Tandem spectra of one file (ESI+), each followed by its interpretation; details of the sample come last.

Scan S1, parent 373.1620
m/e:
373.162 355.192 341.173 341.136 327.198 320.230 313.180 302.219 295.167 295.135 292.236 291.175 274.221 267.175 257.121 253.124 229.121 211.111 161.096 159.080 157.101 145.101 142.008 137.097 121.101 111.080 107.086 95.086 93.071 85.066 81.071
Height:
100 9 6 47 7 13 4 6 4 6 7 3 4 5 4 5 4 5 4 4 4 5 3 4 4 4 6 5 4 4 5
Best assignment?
The ion is C19H26NaO6+. tR 565 s.

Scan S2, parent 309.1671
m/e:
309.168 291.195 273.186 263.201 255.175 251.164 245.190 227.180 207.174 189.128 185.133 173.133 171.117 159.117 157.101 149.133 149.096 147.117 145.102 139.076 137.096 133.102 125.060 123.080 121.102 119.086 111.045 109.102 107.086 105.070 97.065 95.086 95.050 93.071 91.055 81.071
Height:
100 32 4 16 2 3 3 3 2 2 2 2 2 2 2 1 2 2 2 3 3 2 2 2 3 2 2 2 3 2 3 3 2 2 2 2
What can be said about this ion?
The ion is C15H26NaO5+. Another ion of the same compound would help confirm this. tR 548 s.

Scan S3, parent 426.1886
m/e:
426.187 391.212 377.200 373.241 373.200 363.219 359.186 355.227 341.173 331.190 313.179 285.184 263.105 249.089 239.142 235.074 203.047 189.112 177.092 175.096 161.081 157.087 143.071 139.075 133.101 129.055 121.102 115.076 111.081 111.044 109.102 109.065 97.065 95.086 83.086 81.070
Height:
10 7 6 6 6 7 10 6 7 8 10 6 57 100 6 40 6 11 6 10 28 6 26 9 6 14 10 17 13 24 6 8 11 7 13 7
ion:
[precursor] - - - - - [C21H27O5+ (loss of CH2NNaO)] - [C19H26NaO4+ (loss of C3H3NO2)] [C20H27O4+ (loss of C2H2NNaO2)] [C18H26NaO3+ (loss of C4H3NO3)] [C17H26NaO2+ (loss of C5H3NO4)] [C16H16NaO2+ (loss of C6H13NO4)] [C15H14NaO2+ (loss of C7H15NO4)] [C15H20NaO+ (loss of C7H9NO5)] [C14H12NaO2+ (loss of C8H17NO4)] [C13H8NaO+] [C9H17O4+] [C11H13O2+] [C8H15O4+] [C7H13O4+] [C8H13O3+] [C7H11O3+] [C8H11O2+] [C10H13+] [C6H9O3+] [C9H13+] [C6H11O2+] [C7H11O+] [C6H7O2+] [C8H13+] [C7H9O+] [C6H9O+] [C7H11+] [C6H11+] [C6H9+]
Which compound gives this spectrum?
Tentative composition C22H29NNaO6+. tR 555 s.

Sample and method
Source given for the study: environmental samples
Mass spectrometer: Q Exactive
Study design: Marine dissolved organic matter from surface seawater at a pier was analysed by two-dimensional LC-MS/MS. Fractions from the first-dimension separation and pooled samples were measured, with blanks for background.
Sample: material: seawater dissolved organic matter; method: acidic mobile phase; setting: surface seawater, pier
Title: 2D-DOM I
Accession: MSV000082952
